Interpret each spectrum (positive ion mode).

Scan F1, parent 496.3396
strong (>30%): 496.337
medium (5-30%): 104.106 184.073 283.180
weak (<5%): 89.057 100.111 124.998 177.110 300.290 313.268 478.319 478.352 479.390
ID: Ion formula C24H51NO7P+; adduct and structure open. Possibly formed in the source. tR 1.7 min.

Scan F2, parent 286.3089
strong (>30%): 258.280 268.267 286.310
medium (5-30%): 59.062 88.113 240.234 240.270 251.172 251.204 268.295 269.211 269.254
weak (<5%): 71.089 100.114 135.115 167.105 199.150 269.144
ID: Ion formula probably C18H40NO+. tR 1.8 min.
Annotated peaks: 88.113 C5H14N+; 240.270 C16H34N+ (loss of C2H6O); 258.280 C16H36NO+ (loss of C2H4); 286.310 precursor

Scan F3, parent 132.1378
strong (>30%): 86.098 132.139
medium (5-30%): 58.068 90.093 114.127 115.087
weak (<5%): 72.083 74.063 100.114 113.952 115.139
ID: Ion formula probably C7H18NO+. The call may need more than this one scan. tR 1.9 min.

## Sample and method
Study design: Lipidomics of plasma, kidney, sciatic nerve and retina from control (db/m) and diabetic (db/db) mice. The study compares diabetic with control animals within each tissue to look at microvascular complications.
Sample metadata: material: lipid standards; run type: standard
Dataset: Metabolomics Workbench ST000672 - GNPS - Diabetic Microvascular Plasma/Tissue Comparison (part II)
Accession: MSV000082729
